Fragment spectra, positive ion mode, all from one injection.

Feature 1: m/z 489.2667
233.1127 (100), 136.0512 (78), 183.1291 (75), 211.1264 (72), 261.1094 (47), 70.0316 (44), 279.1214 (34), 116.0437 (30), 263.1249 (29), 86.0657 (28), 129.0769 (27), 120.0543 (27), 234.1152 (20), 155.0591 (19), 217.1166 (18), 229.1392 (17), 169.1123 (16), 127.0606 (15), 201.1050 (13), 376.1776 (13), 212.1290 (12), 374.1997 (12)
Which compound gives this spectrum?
Unassigned. Observed at 165 s.

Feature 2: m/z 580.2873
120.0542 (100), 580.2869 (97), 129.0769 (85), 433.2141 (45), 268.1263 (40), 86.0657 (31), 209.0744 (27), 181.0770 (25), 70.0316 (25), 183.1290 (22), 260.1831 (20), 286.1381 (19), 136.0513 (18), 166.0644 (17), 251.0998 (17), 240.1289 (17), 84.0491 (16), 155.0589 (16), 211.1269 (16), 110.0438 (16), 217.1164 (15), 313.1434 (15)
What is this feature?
Unassigned. Observed at 183 s.

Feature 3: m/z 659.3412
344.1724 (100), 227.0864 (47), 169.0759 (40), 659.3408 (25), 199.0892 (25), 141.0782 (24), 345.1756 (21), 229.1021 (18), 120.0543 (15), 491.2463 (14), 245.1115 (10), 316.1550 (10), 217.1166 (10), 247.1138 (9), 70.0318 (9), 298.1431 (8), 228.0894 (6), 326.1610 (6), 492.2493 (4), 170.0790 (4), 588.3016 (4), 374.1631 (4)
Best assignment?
Ion formula probably C32H47N6O9+. The call may need more than this one scan. Estimated probability 0.62. Observed at 179 s.
Peak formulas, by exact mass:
- 169.0759: C11H9N2+
- 245.1115: C8H15N5O4+•
- 247.1138: C7H15N6O4+
- 298.1431: C18H20NO3+
- 344.1724: C17H22N5O3+
- 491.2463: C19H35N6O9+
- 659.3408: precursor
Candidates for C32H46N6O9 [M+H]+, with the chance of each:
- CC(N)C(=O)N1CCCC1C(=O)NC(Cc1ccccc1)C(=O)N1CCCC1C(=O)NC(CCC(=O)O)C(=O)NC(C(=O)O)C(C)C (in silico) 0.13
- none of these 0.87

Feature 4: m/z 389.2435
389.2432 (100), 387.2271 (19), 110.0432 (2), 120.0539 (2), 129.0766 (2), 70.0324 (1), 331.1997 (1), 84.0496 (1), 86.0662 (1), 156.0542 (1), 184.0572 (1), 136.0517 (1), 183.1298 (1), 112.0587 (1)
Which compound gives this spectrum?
Tentative formulas, best first: C18H39NaO5P+ 0.09. Observed at 214 s.

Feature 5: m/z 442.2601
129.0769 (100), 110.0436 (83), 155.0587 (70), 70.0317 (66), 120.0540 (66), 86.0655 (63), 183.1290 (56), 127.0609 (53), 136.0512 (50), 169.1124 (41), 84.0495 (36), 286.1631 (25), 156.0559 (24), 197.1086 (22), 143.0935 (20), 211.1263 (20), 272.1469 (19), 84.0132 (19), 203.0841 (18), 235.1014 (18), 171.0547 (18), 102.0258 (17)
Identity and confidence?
No confident match or formula. Observed at 152 s.

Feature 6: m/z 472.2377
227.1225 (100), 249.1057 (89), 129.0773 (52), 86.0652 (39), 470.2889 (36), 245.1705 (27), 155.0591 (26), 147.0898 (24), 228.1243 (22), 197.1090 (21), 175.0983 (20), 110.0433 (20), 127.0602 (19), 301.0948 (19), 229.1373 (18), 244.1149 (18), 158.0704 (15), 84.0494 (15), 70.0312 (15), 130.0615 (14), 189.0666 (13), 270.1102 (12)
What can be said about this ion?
No annotation. Observed at 126 s.

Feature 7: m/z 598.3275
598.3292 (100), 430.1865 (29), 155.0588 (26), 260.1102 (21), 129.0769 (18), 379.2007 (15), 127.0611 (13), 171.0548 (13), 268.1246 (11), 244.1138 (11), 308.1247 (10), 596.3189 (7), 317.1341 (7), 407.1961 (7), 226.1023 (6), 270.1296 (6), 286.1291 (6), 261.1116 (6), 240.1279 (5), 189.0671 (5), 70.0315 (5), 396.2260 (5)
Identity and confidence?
Unassigned. Observed at 95 s.

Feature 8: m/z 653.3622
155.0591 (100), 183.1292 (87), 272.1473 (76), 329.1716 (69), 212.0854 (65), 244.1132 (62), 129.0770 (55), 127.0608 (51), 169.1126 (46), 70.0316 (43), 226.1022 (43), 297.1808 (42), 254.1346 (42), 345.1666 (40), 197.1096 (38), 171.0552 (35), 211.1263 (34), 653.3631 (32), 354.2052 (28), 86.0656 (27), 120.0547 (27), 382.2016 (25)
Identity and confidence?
Unknown. Observed at 159 s.

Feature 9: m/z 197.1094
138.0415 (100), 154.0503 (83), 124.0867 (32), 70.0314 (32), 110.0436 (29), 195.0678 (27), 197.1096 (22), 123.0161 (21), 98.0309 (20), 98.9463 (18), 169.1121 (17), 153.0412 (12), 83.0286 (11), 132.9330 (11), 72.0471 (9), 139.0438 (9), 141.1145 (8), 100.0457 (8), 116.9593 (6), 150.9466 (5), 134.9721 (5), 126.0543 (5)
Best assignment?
Not annotated. Observed at 115 s.

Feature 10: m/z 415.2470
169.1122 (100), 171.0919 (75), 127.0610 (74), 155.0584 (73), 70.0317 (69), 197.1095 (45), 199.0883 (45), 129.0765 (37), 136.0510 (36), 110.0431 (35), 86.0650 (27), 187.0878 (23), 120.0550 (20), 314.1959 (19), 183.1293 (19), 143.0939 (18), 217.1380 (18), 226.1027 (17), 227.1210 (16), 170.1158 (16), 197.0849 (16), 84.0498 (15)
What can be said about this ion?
By mass alone: 171.0919 C11H11N2+, 120.0550 C6H6N3+. Observed at 114 s.

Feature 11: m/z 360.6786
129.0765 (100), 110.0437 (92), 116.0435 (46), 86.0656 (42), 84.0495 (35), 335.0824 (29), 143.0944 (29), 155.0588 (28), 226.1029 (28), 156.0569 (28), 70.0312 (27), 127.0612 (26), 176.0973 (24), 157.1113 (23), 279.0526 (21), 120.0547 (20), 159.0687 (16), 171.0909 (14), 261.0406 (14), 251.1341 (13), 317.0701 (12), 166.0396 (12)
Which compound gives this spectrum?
Not annotated. Observed at 87 s.

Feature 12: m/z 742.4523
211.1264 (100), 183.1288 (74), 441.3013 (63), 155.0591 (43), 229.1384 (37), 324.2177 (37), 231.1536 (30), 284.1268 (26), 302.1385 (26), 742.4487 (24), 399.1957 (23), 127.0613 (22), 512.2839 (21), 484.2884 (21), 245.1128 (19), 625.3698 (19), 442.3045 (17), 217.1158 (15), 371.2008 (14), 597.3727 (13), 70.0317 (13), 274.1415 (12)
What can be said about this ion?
Ion formula probably C38H60N7O8+. The call may need more than this one scan. Estimated probability 0.54. Observed at 215 s.
Peak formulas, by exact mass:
- 127.0613: C4H7N4O+
- 245.1128: C10H17N2O5+
- 274.1415: C12H16N7O+
- 371.2008: C26H27O2+
- 399.1957: C27H27O3+
- 512.2839: C22H38N7O7+
- 597.3727: C29H51N5O8+•
- 625.3698: C33H49N6O6+
- 742.4487: precursor
Candidates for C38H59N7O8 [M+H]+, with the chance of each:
- CCC(C)C(NC(=O)C(NC(=O)C1CCCN1C(=O)C(Cc1ccccc1)NC(=O)C1CCCN1C(=O)CN)C(C)CC)C(=O)NC(C(=O)O)C(C)C 0.11
- CCC(C)C(NC(=O)C1CCCN1C(=O)C(Cc1ccccc1)NC(=O)C1CCCN1C(=O)CN)C(=O)NC(CC(C)C)C(=O)NC(C(=O)O)C(C)C 0.06
- none of these 0.83

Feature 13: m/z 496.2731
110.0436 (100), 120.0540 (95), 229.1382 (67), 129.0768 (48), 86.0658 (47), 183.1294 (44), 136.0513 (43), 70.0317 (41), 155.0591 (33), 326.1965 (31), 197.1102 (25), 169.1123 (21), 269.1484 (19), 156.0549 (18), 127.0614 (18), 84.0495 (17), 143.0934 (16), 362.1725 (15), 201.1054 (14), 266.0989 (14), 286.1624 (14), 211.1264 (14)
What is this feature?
By mass alone: 156.0549 C9H6N3+. Observed at 175 s.

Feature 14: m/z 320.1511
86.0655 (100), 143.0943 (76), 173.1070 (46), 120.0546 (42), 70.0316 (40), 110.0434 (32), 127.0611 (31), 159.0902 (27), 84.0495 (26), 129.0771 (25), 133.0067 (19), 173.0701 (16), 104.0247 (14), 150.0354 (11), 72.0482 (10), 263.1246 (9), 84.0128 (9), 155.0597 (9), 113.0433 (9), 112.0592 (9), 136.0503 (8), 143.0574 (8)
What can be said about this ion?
By mass alone: 173.1070 C11H13N2+. Observed at 127 s.

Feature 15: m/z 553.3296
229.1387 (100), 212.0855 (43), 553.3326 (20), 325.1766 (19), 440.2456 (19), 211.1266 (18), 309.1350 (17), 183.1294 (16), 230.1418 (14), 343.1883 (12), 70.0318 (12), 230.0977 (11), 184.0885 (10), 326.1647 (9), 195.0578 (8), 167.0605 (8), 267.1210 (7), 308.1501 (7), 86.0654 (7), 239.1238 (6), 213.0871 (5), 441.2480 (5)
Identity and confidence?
No confident match or formula. Observed at 167 s.

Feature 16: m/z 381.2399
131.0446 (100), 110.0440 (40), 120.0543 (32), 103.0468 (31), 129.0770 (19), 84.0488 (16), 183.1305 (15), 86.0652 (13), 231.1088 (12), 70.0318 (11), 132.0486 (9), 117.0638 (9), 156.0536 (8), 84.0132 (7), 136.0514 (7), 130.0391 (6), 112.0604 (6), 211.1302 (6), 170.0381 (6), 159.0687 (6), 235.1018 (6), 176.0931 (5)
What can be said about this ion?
No confident match or formula. Observed at 212 s.

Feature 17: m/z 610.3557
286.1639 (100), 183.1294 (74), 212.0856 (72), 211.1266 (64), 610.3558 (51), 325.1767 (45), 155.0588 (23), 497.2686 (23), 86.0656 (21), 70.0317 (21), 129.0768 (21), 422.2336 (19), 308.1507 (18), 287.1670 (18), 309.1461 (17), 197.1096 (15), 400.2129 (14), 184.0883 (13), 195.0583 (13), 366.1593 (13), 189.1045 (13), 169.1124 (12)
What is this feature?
Unassigned. Observed at 165 s.

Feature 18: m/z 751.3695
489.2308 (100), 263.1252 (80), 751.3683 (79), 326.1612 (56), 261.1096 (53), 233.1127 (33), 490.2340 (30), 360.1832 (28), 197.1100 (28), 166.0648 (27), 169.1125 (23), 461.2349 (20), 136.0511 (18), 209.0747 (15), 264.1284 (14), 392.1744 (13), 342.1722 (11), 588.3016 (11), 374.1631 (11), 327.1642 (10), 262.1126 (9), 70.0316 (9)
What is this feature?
Ion formula probably C38H51N6O10+. The call may need more than this one scan. Estimated probability 0.65. Observed at 181 s.
Peak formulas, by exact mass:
- 136.0511: C6H6N3O+
- 166.0648: C12H8N+
- 233.1127: C9H17N2O5+
- 261.1096: C11H13N6O2+
- 263.1252: C11H15N6O2+
- 342.1722: C21H20N5+
- 461.2349: C18H33N6O8+
- 489.2308: C19H33N6O9+
- 588.3016: C29H42N5O8+
- 751.3683: precursor
Candidates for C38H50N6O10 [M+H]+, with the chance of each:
- CC(C)C(NC(=O)C1CCCN1C(=O)C(N)Cc1ccc(O)cc1)C(=O)NC(CCC(=O)O)C(=O)N1CCCC1C(=O)NC(Cc1ccccc1)C(=O)O 0.42
- none of these 0.58

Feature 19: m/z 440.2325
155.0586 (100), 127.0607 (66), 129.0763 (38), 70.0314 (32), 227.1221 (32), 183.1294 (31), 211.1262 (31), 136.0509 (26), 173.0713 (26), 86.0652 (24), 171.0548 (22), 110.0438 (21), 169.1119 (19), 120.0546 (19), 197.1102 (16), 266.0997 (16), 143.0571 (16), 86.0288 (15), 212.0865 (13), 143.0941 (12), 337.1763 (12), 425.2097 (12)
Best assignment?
No annotation. Observed at 109 s.

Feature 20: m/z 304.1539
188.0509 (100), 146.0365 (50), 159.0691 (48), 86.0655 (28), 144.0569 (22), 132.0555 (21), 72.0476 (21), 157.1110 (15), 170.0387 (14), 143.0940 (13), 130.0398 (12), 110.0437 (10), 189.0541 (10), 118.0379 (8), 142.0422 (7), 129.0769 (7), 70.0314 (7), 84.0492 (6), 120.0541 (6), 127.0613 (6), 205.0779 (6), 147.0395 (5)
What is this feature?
By mass alone: 132.0555 C7H6N3+, 130.0398 C7H4N3+. Observed at 127 s.

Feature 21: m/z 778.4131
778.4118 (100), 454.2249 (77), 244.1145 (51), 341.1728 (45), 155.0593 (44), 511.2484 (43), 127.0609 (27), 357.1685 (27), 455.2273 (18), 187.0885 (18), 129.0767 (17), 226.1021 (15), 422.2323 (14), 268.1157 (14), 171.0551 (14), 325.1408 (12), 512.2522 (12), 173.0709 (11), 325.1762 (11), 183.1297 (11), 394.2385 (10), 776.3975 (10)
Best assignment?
Not annotated. Observed at 155 s.

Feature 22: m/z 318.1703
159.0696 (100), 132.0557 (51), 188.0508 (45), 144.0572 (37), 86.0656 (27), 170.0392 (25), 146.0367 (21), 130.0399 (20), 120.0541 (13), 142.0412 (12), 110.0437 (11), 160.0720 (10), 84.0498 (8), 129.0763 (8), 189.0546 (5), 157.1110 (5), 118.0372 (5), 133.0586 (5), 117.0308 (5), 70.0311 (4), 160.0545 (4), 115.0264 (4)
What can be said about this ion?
By mass alone: 132.0557 C7H6N3+, 130.0399 C7H4N3+. Observed at 166 s.

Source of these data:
Organism or sample type: Paenibacillus
Instrument: impact HD
Material: bacterial culture extract
Treatment: no additive
Medium: Nutrient Broth
Time: 48 h
Title: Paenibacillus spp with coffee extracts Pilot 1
